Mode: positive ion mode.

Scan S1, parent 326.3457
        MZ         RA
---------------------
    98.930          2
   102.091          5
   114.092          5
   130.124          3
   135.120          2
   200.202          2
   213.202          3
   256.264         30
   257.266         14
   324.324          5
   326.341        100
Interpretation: [M+H]+ of C21H43NO; a weak lead is amylamine-C16:0, CCCCCCCCCCCCCCCC(=O)NCCCCC or something close to it. (p = 0.59). tR 11.1 min.
Peaks: m/z 102.091 C5H12NO+ | m/z 114.092 C6H12NO+ | m/z 130.124 C7H16NO+ | m/z 200.202 C12H26NO+ | m/z 256.264 C16H34NO+ loss of C5H10 | m/z 326.341 C21H44NO+ (precursor)

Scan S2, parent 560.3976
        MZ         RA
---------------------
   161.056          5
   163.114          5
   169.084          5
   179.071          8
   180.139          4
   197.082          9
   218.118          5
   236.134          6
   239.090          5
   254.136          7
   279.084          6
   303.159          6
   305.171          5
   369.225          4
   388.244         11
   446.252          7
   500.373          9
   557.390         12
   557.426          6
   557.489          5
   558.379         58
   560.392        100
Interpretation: Best ion formula, uncertain: C31H55NNaO6+. A better scan would help confirm this. tR 11.2 min.

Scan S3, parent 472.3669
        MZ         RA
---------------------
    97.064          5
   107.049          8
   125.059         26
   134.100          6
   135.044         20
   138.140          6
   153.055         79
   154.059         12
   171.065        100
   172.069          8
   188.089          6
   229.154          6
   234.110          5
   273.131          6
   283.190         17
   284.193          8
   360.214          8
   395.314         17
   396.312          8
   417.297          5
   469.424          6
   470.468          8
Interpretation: Ion C26H50NO6+, likely [M+NH4]+ of C26H46O6; structure open. (p = 0.89). tR 11.3 min.
Peaks: m/z 97.064 C6H9O+ | m/z 107.049 C7H7O+ | m/z 125.059 C7H9O2+ | m/z 135.044 C8H7O2+ | m/z 153.055 C8H9O3+ | m/z 171.065 C8H11O4+ | m/z 273.131 C13H21O6+ | m/z 283.190 C16H27O4+ | m/z 395.314 C24H43O4+ loss of C2H7NO2 | m/z 396.312 C23H42NO4+ loss of C3H8O2

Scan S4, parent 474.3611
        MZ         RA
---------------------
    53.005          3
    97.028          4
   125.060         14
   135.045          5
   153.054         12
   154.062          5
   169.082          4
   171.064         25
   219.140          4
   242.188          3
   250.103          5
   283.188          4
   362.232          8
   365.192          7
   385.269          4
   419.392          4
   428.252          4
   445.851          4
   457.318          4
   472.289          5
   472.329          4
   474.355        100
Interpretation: Best ion formula, uncertain: C29H48NO4+. A better scan would help confirm this. (p = 0.81). tR 11.3 min.
Peaks: m/z 97.028 C5H5O2+ | m/z 125.060 C7H9O2+ | m/z 135.045 C8H7O2+ | m/z 153.054 C8H9O3+ | m/z 171.064 C8H11O4+ | m/z 219.140 C14H19O2+ | m/z 242.188 C17H24N+ | m/z 283.188 C16H27O4+ | m/z 362.232 C21H32NO4+ | m/z 474.355 C29H48NO4+ (precursor)

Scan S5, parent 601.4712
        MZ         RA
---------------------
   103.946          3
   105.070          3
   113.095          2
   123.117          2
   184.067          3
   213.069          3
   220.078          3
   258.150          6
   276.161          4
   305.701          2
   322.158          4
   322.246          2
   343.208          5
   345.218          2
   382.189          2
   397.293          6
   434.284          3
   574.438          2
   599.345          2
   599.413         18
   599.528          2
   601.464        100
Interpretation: Best ion formula, uncertain: C32H66NaO8+. This ion alone may not settle the call. tR 11.6 min.

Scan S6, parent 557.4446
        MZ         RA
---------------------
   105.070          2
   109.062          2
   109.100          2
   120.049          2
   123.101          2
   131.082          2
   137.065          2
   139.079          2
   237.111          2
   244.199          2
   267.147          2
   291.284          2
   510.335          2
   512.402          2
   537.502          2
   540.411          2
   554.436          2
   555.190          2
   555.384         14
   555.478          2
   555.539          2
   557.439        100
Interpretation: Best ion formula, uncertain: C30H62NaO7+. This ion alone may not settle the call. tR 11.6 min.

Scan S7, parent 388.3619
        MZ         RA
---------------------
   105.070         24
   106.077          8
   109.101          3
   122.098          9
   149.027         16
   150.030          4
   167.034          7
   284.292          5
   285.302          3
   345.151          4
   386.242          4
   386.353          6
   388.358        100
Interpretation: [M+H]+ of C26H45NO; a weak lead is N-(2-phenylethyl)octadecanamide, CCCCCCCCCCCCCCCCCC(=O)NCCc1ccccc1 or something close to it. This structure is predicted, not taken from a compound database. Class: Fatty Acyls. (p = 0.59). tR 11.8 min.
Candidates for C26H45NO [M+H]+, with the chance of each: N-(2-phenylethyl)octadecanamide, CCCCCCCCCCCCCCCCCC(=O)NCCc1ccccc1 (in silico): 59% | something else: 41%
Peaks: m/z 105.070 C8H9+ | m/z 109.101 C8H13+ | m/z 122.098 C8H12N+ | m/z 284.292 C18H38NO+

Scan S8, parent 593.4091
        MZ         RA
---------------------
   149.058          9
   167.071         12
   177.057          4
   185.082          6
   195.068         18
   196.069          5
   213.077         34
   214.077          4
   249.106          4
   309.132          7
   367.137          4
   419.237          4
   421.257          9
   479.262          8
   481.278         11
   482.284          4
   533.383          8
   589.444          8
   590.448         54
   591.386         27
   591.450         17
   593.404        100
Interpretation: Best ion formula, uncertain: C32H58NaO8+. tR 11.9 min.

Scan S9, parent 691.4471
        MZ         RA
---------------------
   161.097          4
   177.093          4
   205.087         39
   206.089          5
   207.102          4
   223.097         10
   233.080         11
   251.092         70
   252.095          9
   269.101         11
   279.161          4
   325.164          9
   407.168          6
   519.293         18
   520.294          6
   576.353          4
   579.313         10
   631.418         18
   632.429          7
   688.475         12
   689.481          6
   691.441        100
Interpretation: Best ion formula, uncertain: C37H64NaO10+. (p = 0.59). tR 11.9 min.
Peaks: m/z 161.097 C11H13O+ | m/z 205.087 C12H13O3+ | m/z 207.102 C12H15O3+ | m/z 223.097 C12H15O4+ | m/z 251.092 C13H15O5+ | m/z 279.161 C16H23O4+ | m/z 407.168 C19H28NaO8+ | m/z 519.293 C27H44NaO8+ | m/z 579.313 C29H48NaO10+ | m/z 631.418 C35H60NaO8+ loss of C2H4O2 | m/z 691.441 C37H64NaO10+ (precursor)

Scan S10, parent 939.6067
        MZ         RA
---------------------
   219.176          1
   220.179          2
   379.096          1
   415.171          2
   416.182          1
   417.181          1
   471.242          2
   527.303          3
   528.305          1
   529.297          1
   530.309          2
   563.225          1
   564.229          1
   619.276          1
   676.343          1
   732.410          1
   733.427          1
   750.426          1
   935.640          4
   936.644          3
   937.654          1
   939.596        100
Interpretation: Ion C56H84NaO10+, likely [M+Na]+ of C56H84O10; structure open. A better scan would help confirm this. (p = 0.74). tR 11.9 min.
Candidates for C56H84O10 [M+Na]+, with the chance of each: CC(C)(C)c1cc(CCC(=O)OCC(CO)(COC(=O)CCc2cc(C(C)(C)C)c(O)c(C(C)(C)C)c2)COC(=O)CCc2cc(C(C)(C)C)c(O)c(C(C)(C)C)c2)cc(C(C)(C)C)c1O: 31% | COCC(COC(=O)CCc1cc(C(C)C)c(O)c(C(C)(C)C)c1)(COC(=O)CCc1cc(C(C)(C)C)c(O)c(C(C)(C)C)c1)COC(=O)CCc1cc(C(C)(C)C)c(O)c(C(C)(C)C)c1: 5% | something else: 64%
Peaks: m/z 219.176 C15H23O+ | m/z 471.242 C27H35O7+ | m/z 939.596 C56H84NaO10+ (precursor)

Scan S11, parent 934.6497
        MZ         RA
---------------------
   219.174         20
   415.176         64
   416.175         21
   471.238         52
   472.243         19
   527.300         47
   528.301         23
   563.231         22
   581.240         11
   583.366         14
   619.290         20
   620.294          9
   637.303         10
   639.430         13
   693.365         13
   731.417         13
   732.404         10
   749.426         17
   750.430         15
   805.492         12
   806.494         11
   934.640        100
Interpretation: Best ion formula, uncertain: C56H88NO10+. This ion alone may not settle the call. (p = 0.79). tR 11.9 min.
Peaks: m/z 219.174 C15H23O+ | m/z 415.176 C23H27O7+ | m/z 471.238 C27H35O7+ | m/z 527.300 C31H43O7+ | m/z 581.240 C32H37O10+ | m/z 583.366 C35H51O7+ | m/z 637.303 C36H45O10+ | m/z 639.430 C39H59O7+ | m/z 693.365 C40H53O10+ | m/z 749.426 C44H61O10+ | m/z 750.430 C43H60NO10+ | m/z 805.492 C48H69O10+ | m/z 934.640 C56H88NO10+ (precursor)

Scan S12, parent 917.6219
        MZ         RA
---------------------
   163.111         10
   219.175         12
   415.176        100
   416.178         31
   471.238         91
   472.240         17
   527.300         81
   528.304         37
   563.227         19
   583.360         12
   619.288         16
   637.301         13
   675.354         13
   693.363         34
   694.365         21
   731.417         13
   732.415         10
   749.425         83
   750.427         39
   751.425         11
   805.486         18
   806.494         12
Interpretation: Tentatively CC(C)(C)c1cc(CCC(=O)OCC(CO)(COC(=O)CCc2cc(C(C)(C)C)c(O)c(C(C)(C)C)c2)COC(=O)CCc2cc(C(C)(C)C)c(O)c(C(C)(C)C)c2)cc(C(C)(C)C)c1O (C56H84O10, [M+H]+). (p = 0.66). tR 11.9 min.
Candidates for C56H84O10 [M+H]+, with the chance of each: CC(C)(C)c1cc(CCC(=O)OCC(CO)(COC(=O)CCc2cc(C(C)(C)C)c(O)c(C(C)(C)C)c2)COC(=O)CCc2cc(C(C)(C)C)c(O)c(C(C)(C)C)c2)cc(C(C)(C)C)c1O: 66% | something else: 34%
Peaks: m/z 163.111 C11H15O+ | m/z 219.175 C15H23O+ | m/z 415.176 C23H27O7+ | m/z 471.238 C27H35O7+ | m/z 527.300 C31H43O7+ | m/z 563.227 C32H35O9+ | m/z 583.360 C35H51O7+ | m/z 619.288 C36H43O9+ | m/z 637.301 C36H45O10+ | m/z 675.354 C40H51O9+ | m/z 693.363 C40H53O10+ | m/z 731.417 C44H59O9+ | m/z 749.425 C44H61O10+ | m/z 805.486 C48H69O10+

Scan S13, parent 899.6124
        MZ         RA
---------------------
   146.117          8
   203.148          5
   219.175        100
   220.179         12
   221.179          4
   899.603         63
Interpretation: Best ion formula, uncertain: C56H83O9+. This ion alone may not settle the call. (p = 0.59). tR 11.9 min.
Peaks: m/z 219.175 C15H23O+ | m/z 899.603 C56H83O9+ (precursor)

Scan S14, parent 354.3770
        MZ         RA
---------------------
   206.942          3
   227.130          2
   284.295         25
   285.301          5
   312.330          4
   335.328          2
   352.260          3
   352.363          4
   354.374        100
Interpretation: [M+H]+ of C23H47NO; a weak lead is amylamine-C18:0, CCCCCCCCCCCCCCCCCC(=O)NCCCCC or something close to it. A better scan would help confirm this. (p = 0.62). tR 12.0 min.
Candidates for C23H47NO [M+H]+, with the chance of each: amylamine-C18:0, CCCCCCCCCCCCCCCCCC(=O)NCCCCC: 22% | N-(3-methylbutyl)octadecanamide, CCCCCCCCCCCCCCCCCC(=O)NCCC(C)C: 16% | N-undecyldodecanamide, CCCCCCCCCCCNC(=O)CCCCCCCCCCC: 4% | something else: 58%
Peaks: m/z 284.295 C18H38NO+ loss of C5H10 | m/z 312.330 C20H42NO+ loss of C3H6 | m/z 354.374 C23H48NO+ (precursor)

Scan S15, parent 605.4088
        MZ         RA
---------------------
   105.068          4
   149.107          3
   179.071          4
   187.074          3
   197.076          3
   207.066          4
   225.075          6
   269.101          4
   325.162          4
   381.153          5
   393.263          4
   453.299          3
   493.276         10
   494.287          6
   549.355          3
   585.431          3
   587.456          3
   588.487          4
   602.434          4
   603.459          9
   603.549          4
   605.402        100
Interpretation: Best ion formula, uncertain: C33H58NaO8+. A better scan would help confirm this. (p = 0.66). tR 12.0 min.
Peaks: m/z 179.071 C10H11O3+ | m/z 197.076 C8H14NaO4+ | m/z 207.066 C11H11O4+ | m/z 381.153 C17H26NaO8+ | m/z 493.276 C25H42NaO8+ | m/z 605.402 C33H58NaO8+ (precursor)

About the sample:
Species: Cyanobacteria
Instrument: maXis
Preparation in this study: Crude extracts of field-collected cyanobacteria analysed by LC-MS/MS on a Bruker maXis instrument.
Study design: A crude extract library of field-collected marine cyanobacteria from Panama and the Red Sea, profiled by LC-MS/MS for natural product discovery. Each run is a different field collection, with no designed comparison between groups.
Method: maXis LC-MS/MS
Material: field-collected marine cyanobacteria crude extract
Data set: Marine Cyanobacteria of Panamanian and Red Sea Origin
